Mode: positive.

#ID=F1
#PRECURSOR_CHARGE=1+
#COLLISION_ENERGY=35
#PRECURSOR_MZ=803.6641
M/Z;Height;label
124.9998;68;C2H6O4P+
184.0735;1000;C5H15NO4P+
785.6564;26;
803.6624;30;C45H92N2O7P+ (precursor)
END
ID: A weak lead: SM 40:1;O3, C45H91N2O7P, [M+H]+. Estimated probability 0.68. Observed at 7.9 min.

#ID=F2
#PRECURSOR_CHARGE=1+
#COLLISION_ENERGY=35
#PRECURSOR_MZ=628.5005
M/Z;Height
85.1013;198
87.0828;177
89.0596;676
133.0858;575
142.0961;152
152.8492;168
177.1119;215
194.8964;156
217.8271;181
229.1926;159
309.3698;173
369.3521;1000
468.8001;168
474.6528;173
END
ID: Ion C32H70NO10+, likely [M+NH4]+ of C32H66O10; structure open. Observed at 7.9 min.

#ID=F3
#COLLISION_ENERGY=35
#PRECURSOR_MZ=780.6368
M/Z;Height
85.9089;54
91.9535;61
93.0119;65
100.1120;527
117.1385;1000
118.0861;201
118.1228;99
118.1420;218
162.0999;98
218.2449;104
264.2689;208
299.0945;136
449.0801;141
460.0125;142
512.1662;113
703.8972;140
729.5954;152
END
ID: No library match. No confident formula. By mass alone: 118.1228 C6H16NO+, 118.0861 C5H12NO2+, 117.1385 C6H17N2+, 100.1120 C6H14N+. Observed at 7.9 min.

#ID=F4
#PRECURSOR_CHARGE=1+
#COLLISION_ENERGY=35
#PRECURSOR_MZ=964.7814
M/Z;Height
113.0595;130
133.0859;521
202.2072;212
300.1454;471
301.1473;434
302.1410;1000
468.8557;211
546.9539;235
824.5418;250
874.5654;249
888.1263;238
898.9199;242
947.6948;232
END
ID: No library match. No confident formula. By mass alone: 113.0595 C6H9O2+. The spectrum may be mixed. Observed at 7.9 min.

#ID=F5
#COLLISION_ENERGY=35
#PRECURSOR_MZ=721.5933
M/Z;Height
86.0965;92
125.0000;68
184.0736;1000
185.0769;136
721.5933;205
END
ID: Ion formula C40H83NO7P+; adduct and structure open. Class: Glycerophospholipids. What was isolated is the M+1 isotope of that ion. Estimated probability 0.98. Observed at 7.9 min.

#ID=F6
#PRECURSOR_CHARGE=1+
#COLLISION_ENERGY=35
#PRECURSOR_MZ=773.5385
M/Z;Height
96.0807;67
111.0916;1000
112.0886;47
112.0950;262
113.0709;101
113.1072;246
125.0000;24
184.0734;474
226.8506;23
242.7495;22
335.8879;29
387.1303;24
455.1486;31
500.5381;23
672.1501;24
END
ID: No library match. No confident formula. By mass alone: 113.1072 C6H13N2+, 113.0709 C5H9N2O+, 111.0916 C6H11N2+, 96.0807 C6H10N+. Observed at 7.9 min.

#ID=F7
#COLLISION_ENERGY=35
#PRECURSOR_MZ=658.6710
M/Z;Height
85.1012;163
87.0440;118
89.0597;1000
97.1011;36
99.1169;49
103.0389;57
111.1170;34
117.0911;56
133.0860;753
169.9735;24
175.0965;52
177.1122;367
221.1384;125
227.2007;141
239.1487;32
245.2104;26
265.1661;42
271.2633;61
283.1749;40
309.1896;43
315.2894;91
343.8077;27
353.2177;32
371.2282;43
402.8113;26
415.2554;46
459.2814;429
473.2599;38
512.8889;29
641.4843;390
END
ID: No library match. No confident formula. By mass alone: 117.0911 C6H13O2+, 103.0389 C4H7O3+, 89.0597 C4H9O2+, 87.0440 C4H7O2+, 85.1012 C6H13+. Observed at 7.9 min.

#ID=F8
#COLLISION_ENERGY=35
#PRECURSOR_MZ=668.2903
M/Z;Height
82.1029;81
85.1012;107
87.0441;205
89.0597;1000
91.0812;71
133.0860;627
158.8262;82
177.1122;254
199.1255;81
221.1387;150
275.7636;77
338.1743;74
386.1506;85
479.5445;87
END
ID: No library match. No confident formula. By mass alone: 89.0597 C4H9O2+, 87.0441 C4H7O2+, 85.1012 C6H13+. Observed at 7.9 min.

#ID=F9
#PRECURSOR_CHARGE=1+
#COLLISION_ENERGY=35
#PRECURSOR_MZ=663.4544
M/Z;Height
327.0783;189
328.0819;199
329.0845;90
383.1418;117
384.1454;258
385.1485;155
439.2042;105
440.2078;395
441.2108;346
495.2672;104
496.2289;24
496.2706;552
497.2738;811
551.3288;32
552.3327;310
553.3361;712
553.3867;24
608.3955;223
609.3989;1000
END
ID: Ion C42H64O4P+, likely [M+H]+ of C42H63O4P; structure open. Much of the strong signal is not assigned to this ion. Observed at 8.0 min.

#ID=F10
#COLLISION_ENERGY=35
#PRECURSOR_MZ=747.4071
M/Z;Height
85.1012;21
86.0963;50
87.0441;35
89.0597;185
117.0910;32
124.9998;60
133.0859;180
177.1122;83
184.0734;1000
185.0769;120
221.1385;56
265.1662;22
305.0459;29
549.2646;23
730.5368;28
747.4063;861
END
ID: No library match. No confident formula. By mass alone: 89.0597 C4H9O2+, 86.0963 C5H12N+. The spectrum may be mixed. Observed at 8.0 min.

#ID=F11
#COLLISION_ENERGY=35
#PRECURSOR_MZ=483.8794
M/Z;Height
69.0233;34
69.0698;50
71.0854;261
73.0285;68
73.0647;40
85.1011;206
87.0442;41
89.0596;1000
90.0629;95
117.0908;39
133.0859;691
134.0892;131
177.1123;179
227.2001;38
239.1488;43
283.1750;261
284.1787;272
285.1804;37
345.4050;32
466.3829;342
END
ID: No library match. No confident formula. By mass alone: 89.0596 C4H9O2+, 85.1011 C6H13+, 73.0285 C3H5O2+, 71.0854 C5H11+, 69.0698 C5H9+. Observed at 8.0 min.

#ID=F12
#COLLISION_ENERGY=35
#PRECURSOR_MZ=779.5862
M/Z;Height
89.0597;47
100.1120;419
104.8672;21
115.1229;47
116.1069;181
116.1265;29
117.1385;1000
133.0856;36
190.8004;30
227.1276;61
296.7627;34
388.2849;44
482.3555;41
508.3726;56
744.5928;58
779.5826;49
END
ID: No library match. No confident formula. By mass alone: 117.1385 C6H17N2+, 116.1069 C6H14NO+, 100.1120 C6H14N+. Observed at 8.0 min.

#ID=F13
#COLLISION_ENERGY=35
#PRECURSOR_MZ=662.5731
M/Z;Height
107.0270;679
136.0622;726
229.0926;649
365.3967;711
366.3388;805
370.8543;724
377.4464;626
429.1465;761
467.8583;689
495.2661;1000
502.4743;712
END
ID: Ion formula C41H76NO5+; adduct and structure open. A better scan would help confirm this. Much of the strong signal is not assigned to this ion. Observed at 8.0 min.

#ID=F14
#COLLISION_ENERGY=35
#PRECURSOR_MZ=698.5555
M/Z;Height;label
89.0599;294;
114.0618;233;
261.7259;224;
311.2971;429;
374.2021;280;
425.2913;338;C24H41O6+
427.3076;493;
549.4919;1000;C38H63NO+•
562.5175;484;C36H68NO3+
END
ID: Ion formula probably C40H76NO8+. A better scan would help confirm this. Estimated probability 0.70. Observed at 8.0 min.

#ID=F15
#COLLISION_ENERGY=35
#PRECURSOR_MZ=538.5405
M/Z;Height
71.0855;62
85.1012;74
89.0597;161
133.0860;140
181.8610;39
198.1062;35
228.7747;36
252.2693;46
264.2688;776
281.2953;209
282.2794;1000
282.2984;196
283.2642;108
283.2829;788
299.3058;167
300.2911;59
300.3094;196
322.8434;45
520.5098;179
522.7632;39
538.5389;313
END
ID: [M+H]+ of C34H68N2O2; a weak lead is N-[2-(hexadecanoylamino)ethyl]hexadecanamide, CCCCCCCCCCCCCCCC(=O)NCCNC(=O)CCCCCCCCCCCCCCC or something close to it. What was isolated is the M+1 isotope of that ion. Estimated probability 0.59. Observed at 8.0 min.

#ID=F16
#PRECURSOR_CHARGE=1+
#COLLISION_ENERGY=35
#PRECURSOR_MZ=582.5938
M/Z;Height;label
89.0596;25;
254.2479;25;
281.2952;266;C18H37N2+
282.2792;1000;C18H36NO+
299.3058;220;C18H39N2O+
537.5358;535;C34H69N2O2+ (C2H7N lost)
END
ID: [M+NH4]+ of C36H72N2O2; a weak lead is N-[2-(hexadecanoylamino)ethyl]octadecanamide, CCCCCCCCCCCCCCCCCC(=O)NCCNC(=O)CCCCCCCCCCCCCCC or something close to it. Estimated probability 0.64. Observed at 8.1 min.
Candidates for C36H72N2O2 [M+NH4]+, with the chance of each: N-[2-(hexadecanoylamino)ethyl]octadecanamide, CCCCCCCCCCCCCCCCCC(=O)NCCNC(=O)CCCCCCCCCCCCCCC 0.64 | something else 0.36

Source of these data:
Organism or sample type: Homo sapiens
Mass spectrometer: Obitrap ID-X Tribrid
Run details: decomposition stage: Fresh; clinical group: deceased body donor; time: 2-10 days (fresh, pre-placement); material: tibial bone; method: reversed-phase C18, positive ESI, lipidomics
Study: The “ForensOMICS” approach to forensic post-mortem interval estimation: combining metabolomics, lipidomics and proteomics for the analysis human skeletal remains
